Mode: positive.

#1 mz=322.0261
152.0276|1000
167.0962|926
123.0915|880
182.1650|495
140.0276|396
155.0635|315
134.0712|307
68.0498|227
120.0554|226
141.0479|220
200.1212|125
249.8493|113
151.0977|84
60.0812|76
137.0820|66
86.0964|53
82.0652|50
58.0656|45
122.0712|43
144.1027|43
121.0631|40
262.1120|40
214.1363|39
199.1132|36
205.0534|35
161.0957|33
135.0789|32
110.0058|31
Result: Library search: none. Formula: undetermined. By mass alone: 120.0554 C6H6N3+, 86.0964 C5H12N+, 82.0652 C5H8N+, 68.0498 C4H6N+. Eluted at 2.2 min.

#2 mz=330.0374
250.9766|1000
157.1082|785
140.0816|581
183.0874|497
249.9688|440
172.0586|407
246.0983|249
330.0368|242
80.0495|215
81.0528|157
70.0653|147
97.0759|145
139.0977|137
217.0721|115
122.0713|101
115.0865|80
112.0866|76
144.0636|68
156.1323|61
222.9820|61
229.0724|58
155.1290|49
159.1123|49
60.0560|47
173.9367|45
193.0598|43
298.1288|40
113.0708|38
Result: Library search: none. Formula: undetermined. By mass alone: 140.0816 C6H10N3O+, 122.0713 C6H8N3+, 115.0865 C5H11N2O+, 112.0866 C5H10N3+, 97.0759 C5H9N2+, 80.0495 C5H6N+, 70.0653 C4H8N+. Eluted at 2.3 min.

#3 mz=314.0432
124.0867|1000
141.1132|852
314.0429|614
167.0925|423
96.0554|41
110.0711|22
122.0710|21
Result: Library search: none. Formula: undetermined. By mass alone: 124.0867 C6H10N3+. Eluted at 2.3 min.

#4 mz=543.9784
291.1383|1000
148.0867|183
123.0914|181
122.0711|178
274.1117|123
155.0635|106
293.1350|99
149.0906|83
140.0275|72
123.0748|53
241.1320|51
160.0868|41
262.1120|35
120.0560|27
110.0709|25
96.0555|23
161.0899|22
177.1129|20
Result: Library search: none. Formula: undetermined. By mass alone: 148.0867 C8H10N3+, 123.0914 C7H11N2+, 122.0711 C6H8N3+. Eluted at 2.3 min.

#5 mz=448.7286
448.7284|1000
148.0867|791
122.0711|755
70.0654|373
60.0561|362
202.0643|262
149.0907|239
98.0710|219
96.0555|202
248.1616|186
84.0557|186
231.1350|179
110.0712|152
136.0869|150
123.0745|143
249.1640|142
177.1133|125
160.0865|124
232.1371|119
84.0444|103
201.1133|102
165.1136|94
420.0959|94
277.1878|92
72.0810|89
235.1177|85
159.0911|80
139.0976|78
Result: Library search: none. Formula: undetermined. By mass alone: 165.1136 C8H13N4+, 160.0865 C9H10N3+, 159.0911 C10H11N2+, 148.0867 C8H10N3+, 139.0976 C6H11N4+, 136.0869 C7H10N3+, 122.0711 C6H8N3+, 110.0712 C5H8N3+, 98.0710 C4H8N3+, 96.0555 C4H6N3+, 84.0557 C3H6N3+, 84.0444 C4H6NO+, 72.0810 C4H10N+, 70.0654 C4H8N+. Commonly read as 110.0712 (histidine immonium), 70.0654 (proline immonium), though other structures fit. Eluted at 2.3 min.

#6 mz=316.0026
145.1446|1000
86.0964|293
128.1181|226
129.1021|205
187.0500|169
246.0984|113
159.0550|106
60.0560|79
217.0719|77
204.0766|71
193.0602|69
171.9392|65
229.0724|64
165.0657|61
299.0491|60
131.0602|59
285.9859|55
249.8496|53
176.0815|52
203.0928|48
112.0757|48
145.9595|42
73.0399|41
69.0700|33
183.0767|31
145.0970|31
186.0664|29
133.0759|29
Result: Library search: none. Formula: undetermined. By mass alone: 86.0964 C5H12N+. Commonly read as 86.0964 (leucine or isoleucine immonium), though other structures fit. Eluted at 2.3 min.

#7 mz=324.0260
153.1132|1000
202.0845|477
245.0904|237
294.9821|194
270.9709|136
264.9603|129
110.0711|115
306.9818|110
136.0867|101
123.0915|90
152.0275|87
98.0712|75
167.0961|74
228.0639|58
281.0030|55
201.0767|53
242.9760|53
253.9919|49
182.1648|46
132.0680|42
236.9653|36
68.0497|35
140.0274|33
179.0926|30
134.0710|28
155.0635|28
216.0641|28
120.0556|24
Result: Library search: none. Formula: undetermined. By mass alone: 123.0915 C7H11N2+, 110.0711 C5H8N3+, 98.0712 C4H8N3+. Eluted at 2.4 min.

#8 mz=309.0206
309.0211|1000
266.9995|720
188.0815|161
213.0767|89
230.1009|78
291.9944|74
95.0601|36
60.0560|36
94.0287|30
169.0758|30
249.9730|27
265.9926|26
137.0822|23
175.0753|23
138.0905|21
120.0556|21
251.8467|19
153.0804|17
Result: Likely siloxane background ion. (p = 0.95). Eluted at 2.4 min.

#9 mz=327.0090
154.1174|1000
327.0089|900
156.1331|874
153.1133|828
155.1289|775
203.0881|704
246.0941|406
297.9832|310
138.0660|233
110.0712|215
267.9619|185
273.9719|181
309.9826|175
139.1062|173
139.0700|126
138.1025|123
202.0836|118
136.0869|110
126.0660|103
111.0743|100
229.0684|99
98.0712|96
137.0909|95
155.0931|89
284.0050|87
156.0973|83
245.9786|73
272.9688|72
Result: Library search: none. Formula: undetermined. Losses from the precursor: NH3 to 309.9826. By mass alone: 126.0660 C5H8N3O+, 110.0712 C5H8N3+, 98.0712 C4H8N3+. Commonly read as 110.0712 (histidine immonium), though other structures fit. Eluted at 2.4 min.

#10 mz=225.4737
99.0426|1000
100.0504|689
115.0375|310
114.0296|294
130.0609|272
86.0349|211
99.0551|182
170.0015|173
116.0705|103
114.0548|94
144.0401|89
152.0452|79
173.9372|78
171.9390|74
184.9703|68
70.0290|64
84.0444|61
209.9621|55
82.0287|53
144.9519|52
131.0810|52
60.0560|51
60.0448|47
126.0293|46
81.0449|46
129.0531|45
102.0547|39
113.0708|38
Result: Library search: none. Formula: undetermined. Eluted at 2.5 min.

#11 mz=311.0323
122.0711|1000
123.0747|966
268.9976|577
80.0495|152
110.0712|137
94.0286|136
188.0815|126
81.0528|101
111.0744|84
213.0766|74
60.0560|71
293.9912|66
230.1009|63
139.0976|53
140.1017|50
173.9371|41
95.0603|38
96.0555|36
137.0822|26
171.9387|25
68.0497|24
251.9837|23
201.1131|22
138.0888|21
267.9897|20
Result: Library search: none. Formula: undetermined. By mass alone: 110.0712 C5H8N3+, 94.0286 C5H4NO+, 80.0495 C5H6N+. Eluted at 2.5 min.

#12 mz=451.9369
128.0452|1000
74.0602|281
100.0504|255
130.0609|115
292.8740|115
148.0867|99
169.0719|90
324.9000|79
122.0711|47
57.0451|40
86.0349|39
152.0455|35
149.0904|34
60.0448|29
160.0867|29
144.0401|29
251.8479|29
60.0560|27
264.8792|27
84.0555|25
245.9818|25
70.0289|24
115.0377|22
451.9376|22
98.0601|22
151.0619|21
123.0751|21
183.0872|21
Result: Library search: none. Formula: undetermined. By mass alone: 169.0719 C6H9N4O2+, 148.0867 C8H10N3+, 100.0504 C3H6N3O+, 74.0602 C3H8NO+. Eluted at 2.5 min.

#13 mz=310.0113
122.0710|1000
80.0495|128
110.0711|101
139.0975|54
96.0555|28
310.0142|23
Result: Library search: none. Formula: undetermined. By mass alone: 80.0495 C5H6N+. Eluted at 2.5 min.

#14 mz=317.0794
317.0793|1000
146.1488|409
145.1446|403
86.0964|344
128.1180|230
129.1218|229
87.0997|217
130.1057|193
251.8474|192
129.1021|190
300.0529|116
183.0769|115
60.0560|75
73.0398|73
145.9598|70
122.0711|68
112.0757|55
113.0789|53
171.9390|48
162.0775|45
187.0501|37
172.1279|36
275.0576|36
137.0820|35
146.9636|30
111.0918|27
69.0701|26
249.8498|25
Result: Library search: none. Formula: undetermined. Losses from the precursor: NH3 to 300.0529. By mass alone: 162.0775 C7H8N5+, 137.0820 C6H9N4+, 129.1021 C6H13N2O+, 122.0711 C6H8N3+, 112.0757 C6H10NO+, 111.0918 C6H11N2+, 86.0964 C5H12N+, 73.0398 C2H5N2O+, 69.0701 C5H9+. Commonly read as 86.0964 (leucine or isoleucine immonium), though other structures fit. Eluted at 2.5 min.

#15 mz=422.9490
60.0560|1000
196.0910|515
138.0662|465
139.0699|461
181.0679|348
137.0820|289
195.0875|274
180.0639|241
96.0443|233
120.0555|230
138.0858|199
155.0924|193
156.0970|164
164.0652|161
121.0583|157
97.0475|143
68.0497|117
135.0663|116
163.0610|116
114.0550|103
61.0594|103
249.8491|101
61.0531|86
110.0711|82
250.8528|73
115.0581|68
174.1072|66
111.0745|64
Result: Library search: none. Formula: undetermined. By mass alone: 155.0924 C6H11N4O+, 138.0662 C6H8N3O+, 137.0820 C6H9N4+, 135.0663 C6H7N4+, 120.0555 C6H6N3+, 114.0550 C5H8NO2+, 110.0711 C5H8N3+, 96.0443 C5H6NO+, 68.0497 C4H6N+. Eluted at 2.6 min.

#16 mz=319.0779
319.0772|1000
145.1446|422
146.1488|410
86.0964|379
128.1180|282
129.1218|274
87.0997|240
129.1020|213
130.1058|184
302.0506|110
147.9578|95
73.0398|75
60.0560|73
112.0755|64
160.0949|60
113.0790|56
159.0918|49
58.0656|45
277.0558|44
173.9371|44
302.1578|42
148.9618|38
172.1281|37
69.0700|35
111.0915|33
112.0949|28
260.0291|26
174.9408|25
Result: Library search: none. Formula: undetermined. Losses from the precursor: NH3 to 302.0506. By mass alone: 129.1020 C6H13N2O+, 112.0755 C6H10NO+, 111.0915 C6H11N2+, 86.0964 C5H12N+, 73.0398 C2H5N2O+, 69.0700 C5H9+. Commonly read as 86.0964 (leucine or isoleucine immonium), though other structures fit. Eluted at 2.6 min.

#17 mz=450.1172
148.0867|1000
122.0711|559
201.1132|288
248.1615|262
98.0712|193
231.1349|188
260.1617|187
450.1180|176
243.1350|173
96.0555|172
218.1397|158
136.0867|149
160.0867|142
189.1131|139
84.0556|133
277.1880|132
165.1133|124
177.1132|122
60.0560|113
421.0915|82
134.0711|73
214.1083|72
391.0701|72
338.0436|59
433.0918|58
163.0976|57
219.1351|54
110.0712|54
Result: Ion formula probably C17H23BrN9O+. What was isolated is the M+2 isotope of that ion. (p = 0.63). Eluted at 2.6 min.

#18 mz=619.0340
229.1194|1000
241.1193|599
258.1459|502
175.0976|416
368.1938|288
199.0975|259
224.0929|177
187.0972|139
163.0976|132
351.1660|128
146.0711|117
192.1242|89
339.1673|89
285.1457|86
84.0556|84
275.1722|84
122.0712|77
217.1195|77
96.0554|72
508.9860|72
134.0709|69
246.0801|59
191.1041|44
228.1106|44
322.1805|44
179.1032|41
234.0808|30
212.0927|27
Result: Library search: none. Formula: undetermined. By mass alone: 163.0976 C8H11N4+, 146.0711 C8H8N3+, 134.0709 C7H8N3+, 122.0712 C6H8N3+, 96.0554 C4H6N3+, 84.0556 C3H6N3+. Eluted at 2.6 min.

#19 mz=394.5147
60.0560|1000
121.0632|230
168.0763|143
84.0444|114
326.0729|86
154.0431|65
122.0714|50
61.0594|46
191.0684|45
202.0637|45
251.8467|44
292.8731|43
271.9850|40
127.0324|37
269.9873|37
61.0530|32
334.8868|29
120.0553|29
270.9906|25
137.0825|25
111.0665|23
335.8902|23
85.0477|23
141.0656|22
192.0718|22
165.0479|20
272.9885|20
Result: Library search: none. Formula: undetermined. By mass alone: 168.0763 C7H10N3O2+, 84.0444 C4H6NO+. Eluted at 2.6 min.

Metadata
Source given for the study: environmental samples
Instrument: Q Exactive
Run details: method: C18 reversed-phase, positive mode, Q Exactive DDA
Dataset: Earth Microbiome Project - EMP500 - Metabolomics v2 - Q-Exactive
